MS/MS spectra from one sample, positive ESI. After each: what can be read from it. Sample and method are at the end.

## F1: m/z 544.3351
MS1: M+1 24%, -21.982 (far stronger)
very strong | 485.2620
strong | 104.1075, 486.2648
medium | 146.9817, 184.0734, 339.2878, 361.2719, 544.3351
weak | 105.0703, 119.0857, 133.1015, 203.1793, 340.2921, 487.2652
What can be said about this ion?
Composition C26H52NNaO7P+; not identified further. RT 781 s. CE 15.

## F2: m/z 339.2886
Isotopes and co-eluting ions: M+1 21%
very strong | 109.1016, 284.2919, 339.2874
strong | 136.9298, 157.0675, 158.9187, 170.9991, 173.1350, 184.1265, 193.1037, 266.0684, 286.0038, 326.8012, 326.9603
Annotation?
Fragments with one fitting formula: 109.1016 C8H13+. RT 781 s. CE 15.

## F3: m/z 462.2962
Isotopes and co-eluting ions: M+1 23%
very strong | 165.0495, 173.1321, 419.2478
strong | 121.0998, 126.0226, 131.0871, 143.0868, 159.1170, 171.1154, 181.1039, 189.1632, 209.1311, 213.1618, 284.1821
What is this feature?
Composition C23H45NO6P+; not identified further. This ion alone may not settle the call. RT 782 s. CE 15.

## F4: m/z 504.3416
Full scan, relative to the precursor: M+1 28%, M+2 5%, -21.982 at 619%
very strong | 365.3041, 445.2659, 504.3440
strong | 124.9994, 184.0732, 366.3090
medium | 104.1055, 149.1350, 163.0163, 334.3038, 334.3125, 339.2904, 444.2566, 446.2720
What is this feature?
Best ion formula, uncertain: C26H51NO6P+. This scan alone may not settle the call. RT 787 s. CE 15.
Peaks: 504.3440 C26H51NO6P+ (precursor); 365.3041 C23H41O3+; 339.2904 C21H39O3+; 334.3125 C22H40NO+; 184.0732 C5H15NO4P+; 163.0163 C5H8O4P+; 124.9994 C2H6O4P+

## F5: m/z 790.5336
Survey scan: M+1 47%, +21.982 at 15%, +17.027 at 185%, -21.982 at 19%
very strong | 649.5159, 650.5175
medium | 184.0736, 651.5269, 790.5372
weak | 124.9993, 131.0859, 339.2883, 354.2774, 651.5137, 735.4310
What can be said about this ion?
Composition C45H77NO8P+; not identified further. RT 799 s. CE 15.

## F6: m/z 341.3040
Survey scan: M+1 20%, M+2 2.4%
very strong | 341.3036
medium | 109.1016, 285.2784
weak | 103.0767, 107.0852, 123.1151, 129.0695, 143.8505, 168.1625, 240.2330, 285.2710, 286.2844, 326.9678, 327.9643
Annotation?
Best ion formula, uncertain: C21H41O3+. RT 801 s. CE 15.

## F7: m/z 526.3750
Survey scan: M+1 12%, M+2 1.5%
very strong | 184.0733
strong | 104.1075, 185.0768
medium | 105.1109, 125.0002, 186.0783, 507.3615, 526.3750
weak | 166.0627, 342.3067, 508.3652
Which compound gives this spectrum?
Best ion formula, uncertain: C26H55NO7P+. Class: Glycerophospholipids. The selected precursor is its M+2 isotope peak. RT 811 s. CE 15.

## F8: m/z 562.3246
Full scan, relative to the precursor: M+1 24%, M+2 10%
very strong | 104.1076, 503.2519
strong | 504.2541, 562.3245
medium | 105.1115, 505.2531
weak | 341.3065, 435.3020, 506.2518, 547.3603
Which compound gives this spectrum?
Likely the lipid LPC 18:0 (C26H54NO7P, [M+K]+). RT 813 s. CE 15.
Peaks: 562.3245 C26H54KNO7P+ (precursor); 503.2519 C23H45KO7P+ (loss of C3H9N); 104.1076 C5H14NO+

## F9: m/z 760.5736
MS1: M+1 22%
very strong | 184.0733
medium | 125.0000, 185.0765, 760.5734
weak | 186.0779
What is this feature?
Tentatively the lipid PC 34:2 (C42H80NO8P, [M+H]+). The selected precursor is its M+2 isotope peak. RT 816 s. CE 15.

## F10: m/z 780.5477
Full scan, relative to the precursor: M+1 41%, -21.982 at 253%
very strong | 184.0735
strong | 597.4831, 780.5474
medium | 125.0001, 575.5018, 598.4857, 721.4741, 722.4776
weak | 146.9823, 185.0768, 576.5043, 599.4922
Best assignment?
Best ion formula, uncertain: C42H80NNaO8P+. RT 818 s. CE 15.
Peaks: 780.5474 C42H80NNaO8P+ (precursor); 146.9823 C2H5NaO4P+

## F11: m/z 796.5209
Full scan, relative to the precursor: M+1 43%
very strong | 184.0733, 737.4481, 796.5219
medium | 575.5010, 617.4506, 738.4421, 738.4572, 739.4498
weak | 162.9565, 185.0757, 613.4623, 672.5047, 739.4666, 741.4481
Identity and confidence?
Composition C42H80KNO8P+; not identified further. This ion alone may not settle the call. RT 828 s. CE 15.

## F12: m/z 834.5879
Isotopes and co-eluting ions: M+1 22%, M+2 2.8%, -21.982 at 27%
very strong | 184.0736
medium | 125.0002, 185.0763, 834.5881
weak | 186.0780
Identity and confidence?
[M+H]+ of PC 40:7, C48H82NO8P. The selected precursor is its M+2 isotope peak. RT 833 s. CE 15.

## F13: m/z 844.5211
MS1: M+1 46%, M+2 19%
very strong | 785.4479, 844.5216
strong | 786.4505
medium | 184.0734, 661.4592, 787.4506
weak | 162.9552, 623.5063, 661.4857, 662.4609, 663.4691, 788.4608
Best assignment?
Composition C46H80KNO8P+; not identified further. This ion alone may not settle the call. RT 837 s. CE 15.

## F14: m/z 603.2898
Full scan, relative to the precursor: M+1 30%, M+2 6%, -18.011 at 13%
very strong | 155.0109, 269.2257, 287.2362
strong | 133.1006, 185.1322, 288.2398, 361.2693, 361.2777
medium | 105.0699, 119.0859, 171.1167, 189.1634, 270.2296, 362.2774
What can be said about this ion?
Best ion formula, uncertain: C29H48O11P+. RT 845 s. CE 15.
Peaks: 287.2362 C20H31O+; 269.2257 C20H29+; 189.1634 C14H21+; 185.1322 C14H17+; 171.1167 C13H15+; 155.0109 C3H8O5P+; 133.1006 C10H13+; 119.0859 C9H11+; 105.0699 C8H9+

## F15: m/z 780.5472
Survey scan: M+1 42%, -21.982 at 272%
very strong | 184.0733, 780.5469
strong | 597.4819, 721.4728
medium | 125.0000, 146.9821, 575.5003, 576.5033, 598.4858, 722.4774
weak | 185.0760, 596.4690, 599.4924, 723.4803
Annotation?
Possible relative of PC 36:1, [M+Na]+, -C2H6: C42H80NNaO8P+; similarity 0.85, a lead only. RT 853 s. CE 15.

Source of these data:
MS platform: Waters SYNAPT G2-S
